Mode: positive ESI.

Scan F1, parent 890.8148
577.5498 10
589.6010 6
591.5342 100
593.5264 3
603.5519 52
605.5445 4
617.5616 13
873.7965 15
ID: Ion formula probably C56H108NO6+. RT 28.5 min.
Assigned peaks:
m/z 591.5342 C38H71O4+

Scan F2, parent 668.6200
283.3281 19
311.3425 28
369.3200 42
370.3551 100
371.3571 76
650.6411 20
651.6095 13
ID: Ion formula probably C41H82NO5+. This scan alone may not settle the call. RT 28.5 min.

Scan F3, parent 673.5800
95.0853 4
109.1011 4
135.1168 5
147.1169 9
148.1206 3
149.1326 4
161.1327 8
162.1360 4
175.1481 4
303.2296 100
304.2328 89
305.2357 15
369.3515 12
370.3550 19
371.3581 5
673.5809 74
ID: Likely the lipid CE 18:2 (C45H76O2, [M+Na]+). What was isolated is the M+2 isotope of that ion. RT 28.6 min.

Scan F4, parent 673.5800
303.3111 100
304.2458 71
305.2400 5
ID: Ion formula probably C45H76NaO2+. What was isolated is the M+2 isotope of that ion. RT 28.6 min.

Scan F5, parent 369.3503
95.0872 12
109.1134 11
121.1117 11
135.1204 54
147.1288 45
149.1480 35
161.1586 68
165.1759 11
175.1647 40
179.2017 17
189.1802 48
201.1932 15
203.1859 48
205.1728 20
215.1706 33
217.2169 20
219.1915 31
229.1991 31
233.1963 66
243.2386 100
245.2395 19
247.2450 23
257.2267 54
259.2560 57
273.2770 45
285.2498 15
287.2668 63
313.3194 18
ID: Ion formula probably C27H45+. This scan alone may not settle the call. Some main peaks are unassigned, so the spectrum may be mixed. RT 28.6 min.

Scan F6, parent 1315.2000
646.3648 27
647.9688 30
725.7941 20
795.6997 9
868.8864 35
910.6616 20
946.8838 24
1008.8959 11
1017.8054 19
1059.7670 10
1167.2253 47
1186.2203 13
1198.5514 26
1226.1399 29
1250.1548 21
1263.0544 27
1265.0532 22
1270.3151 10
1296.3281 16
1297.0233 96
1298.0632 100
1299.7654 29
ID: Ion formula probably C90H156NO4+. This ion alone may not settle the call. RT 28.6 min.

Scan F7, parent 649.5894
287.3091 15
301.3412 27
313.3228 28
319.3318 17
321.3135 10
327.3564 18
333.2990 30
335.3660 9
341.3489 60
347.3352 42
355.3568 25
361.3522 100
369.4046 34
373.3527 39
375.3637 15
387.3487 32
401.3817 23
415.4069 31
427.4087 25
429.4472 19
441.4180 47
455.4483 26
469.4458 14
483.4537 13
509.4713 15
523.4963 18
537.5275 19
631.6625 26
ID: Ion formula probably C45H77O2+. This scan alone may not settle the call. Some main peaks are unassigned, so the spectrum may be mixed. RT 28.7 min.

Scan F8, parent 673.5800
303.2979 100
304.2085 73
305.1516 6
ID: The ion is C45H76NaO2+. What was isolated is the M+2 isotope of that ion. RT 28.7 min.

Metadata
Species: Homo sapiens
MS platform: LTQ Velos ETD
Material: blood plasma
Clinical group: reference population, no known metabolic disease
Method: LC-MS/MS lipidomics positive mode
Title: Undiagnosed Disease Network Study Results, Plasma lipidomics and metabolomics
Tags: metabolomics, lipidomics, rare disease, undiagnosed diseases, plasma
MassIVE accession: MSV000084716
